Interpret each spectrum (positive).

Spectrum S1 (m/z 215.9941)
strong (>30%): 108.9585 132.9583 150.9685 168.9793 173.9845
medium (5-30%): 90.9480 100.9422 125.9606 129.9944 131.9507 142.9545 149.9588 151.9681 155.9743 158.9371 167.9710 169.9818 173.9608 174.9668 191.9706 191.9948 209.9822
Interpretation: Reads as inorganic or metal-containing ion. Estimated probability 0.80. It comes off at 536 s.

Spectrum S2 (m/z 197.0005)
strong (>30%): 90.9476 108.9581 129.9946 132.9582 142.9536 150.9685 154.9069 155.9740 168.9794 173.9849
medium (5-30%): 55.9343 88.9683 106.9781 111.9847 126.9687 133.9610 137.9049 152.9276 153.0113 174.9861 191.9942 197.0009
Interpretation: Reads as inorganic or metal-containing ion. Estimated probability 0.80. It comes off at 538 s.

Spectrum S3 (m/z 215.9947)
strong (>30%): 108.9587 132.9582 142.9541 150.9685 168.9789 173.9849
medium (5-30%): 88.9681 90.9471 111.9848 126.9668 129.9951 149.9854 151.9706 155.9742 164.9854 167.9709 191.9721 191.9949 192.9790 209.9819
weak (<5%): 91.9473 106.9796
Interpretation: Reads as inorganic or metal-containing ion. Estimated probability 0.80. It comes off at 534 s.

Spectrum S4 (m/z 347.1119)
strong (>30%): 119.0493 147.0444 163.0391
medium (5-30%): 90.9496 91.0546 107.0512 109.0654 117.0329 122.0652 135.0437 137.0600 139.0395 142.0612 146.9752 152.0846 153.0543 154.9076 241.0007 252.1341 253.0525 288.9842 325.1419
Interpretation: Assigned ions: 147.0444 C9H7O2+, 119.0493 C8H7O+. Best ion formula, uncertain: C18H19O7+. Likely class: Cinnamic acids and derivatives. Estimated probability 0.87. It comes off at 539 s.

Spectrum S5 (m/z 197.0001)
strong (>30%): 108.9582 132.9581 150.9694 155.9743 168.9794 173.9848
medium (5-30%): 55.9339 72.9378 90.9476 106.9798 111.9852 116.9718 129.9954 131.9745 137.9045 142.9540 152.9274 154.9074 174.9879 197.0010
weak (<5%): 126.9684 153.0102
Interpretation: Reads as inorganic or metal-containing ion. Estimated probability 0.80. It comes off at 543 s.

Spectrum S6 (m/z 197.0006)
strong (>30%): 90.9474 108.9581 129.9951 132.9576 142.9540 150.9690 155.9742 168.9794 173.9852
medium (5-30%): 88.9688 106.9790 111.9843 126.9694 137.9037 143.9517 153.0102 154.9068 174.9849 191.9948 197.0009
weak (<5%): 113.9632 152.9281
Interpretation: Reads as inorganic or metal-containing ion. Estimated probability 0.80. It comes off at 538 s.

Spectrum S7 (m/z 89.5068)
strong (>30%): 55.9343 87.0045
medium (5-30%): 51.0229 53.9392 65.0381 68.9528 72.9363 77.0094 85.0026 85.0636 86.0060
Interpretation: No annotation. It comes off at 533 s.

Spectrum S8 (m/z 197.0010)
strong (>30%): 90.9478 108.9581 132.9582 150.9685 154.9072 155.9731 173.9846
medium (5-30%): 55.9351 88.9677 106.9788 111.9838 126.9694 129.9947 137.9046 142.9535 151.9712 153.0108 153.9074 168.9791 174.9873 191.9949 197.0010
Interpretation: Reads as inorganic or metal-containing ion. Estimated probability 0.80. It comes off at 542 s.

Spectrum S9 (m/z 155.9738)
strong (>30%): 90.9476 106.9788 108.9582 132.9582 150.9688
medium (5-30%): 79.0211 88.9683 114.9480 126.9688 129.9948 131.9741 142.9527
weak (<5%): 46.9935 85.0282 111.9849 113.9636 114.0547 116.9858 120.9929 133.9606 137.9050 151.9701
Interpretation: Reads as inorganic or metal-containing ion. Estimated probability 0.80. It comes off at 542 s.

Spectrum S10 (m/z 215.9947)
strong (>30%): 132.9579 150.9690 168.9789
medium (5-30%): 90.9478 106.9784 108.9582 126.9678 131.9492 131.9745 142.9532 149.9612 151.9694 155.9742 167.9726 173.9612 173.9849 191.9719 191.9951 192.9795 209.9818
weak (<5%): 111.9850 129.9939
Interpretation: Reads as inorganic or metal-containing ion. Estimated probability 0.80. It comes off at 540 s.

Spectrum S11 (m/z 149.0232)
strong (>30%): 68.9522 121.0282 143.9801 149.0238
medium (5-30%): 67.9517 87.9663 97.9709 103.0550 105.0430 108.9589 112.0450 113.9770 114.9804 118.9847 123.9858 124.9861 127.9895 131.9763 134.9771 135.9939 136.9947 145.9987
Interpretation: Mass differences fit CO to 121.0282. Best ion formula, uncertain: C8H5O3+. This scan alone may not settle the call. Much of the strong signal is not assigned to this ion. It comes off at 543 s.

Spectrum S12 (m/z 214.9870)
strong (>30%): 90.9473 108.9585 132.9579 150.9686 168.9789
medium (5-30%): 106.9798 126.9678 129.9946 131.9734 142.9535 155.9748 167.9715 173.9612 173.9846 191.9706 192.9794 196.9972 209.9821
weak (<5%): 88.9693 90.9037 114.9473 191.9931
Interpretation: Reads as inorganic or metal-containing ion. Estimated probability 0.80. It comes off at 532 s.

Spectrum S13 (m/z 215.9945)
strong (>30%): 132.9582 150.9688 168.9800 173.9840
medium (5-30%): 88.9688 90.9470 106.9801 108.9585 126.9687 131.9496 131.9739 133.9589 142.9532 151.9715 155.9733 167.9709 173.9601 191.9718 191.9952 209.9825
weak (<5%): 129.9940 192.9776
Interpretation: Reads as inorganic or metal-containing ion. Estimated probability 0.80. It comes off at 541 s.

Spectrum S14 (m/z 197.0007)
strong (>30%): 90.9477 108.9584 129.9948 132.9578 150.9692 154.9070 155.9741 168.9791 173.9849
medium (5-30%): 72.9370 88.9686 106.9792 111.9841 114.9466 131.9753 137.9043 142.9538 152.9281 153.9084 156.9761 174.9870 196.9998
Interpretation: Reads as inorganic or metal-containing ion. Estimated probability 0.80. It comes off at 539 s.

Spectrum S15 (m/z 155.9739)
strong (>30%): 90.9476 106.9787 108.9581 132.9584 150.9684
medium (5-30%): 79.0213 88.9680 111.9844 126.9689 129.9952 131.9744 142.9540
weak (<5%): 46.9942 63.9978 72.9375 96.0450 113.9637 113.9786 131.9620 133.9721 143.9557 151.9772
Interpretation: Reads as inorganic or metal-containing ion. Estimated probability 0.80. It comes off at 544 s.

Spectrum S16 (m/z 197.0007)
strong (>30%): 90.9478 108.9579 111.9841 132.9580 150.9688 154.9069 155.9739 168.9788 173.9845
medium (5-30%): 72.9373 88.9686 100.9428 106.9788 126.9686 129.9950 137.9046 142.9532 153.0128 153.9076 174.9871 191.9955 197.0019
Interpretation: Reads as inorganic or metal-containing ion. This scan alone may not settle the call. Estimated probability 0.78. It comes off at 536 s.

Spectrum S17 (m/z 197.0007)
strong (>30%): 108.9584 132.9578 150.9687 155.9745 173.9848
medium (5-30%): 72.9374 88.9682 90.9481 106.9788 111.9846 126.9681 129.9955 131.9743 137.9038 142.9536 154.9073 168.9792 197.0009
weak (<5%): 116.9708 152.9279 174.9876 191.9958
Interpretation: Reads as inorganic or metal-containing ion. Estimated probability 0.80. It comes off at 541 s.

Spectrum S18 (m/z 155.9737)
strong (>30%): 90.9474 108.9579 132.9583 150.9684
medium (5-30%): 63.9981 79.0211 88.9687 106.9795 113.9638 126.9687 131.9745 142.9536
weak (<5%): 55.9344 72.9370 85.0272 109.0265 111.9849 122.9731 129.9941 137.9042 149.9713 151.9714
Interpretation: Reads as inorganic or metal-containing ion. Estimated probability 0.80. It comes off at 543 s.

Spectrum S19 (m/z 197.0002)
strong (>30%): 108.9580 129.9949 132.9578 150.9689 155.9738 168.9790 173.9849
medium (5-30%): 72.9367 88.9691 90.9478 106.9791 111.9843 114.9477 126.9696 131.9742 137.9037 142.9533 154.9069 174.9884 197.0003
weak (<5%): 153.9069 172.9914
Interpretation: Reads as inorganic or metal-containing ion. Estimated probability 0.80. It comes off at 540 s.

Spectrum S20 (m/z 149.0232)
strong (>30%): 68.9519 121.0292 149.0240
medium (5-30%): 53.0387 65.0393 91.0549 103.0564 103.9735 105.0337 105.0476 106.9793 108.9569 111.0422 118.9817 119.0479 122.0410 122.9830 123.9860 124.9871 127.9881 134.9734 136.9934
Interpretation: Mass differences fit CO to 121.0292, CO2 to 105.0337. Main product ions: 121.0292 C7H5O2+, 105.0337 C7H5O+. Best ion formula, uncertain: C8H5O3+. It comes off at 541 s.

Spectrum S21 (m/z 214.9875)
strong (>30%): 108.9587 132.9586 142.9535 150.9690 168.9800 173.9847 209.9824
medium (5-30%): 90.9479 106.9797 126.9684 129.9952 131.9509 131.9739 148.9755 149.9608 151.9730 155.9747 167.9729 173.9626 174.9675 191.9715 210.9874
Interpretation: Reads as inorganic or metal-containing ion. Estimated probability 0.80. It comes off at 531 s.

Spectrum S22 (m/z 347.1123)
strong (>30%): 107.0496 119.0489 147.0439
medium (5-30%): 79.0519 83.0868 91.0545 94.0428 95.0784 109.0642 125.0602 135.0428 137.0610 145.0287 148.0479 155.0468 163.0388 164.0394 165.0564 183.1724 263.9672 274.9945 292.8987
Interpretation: Fragment formulas: 147.0439 C9H7O2+, 119.0489 C8H7O+, 107.0496 C7H7O+. Best ion formula, uncertain: C18H19O7+. Estimated probability 0.54. It comes off at 538 s.

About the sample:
Species: Stereospermum acuminatissimum
Study design: Dereplication of iridoid-type compounds in an extract of Stereospermum acuminatissimum using GNPS molecular networking.
Dataset: extraction of irridoids from stereospermum genus.
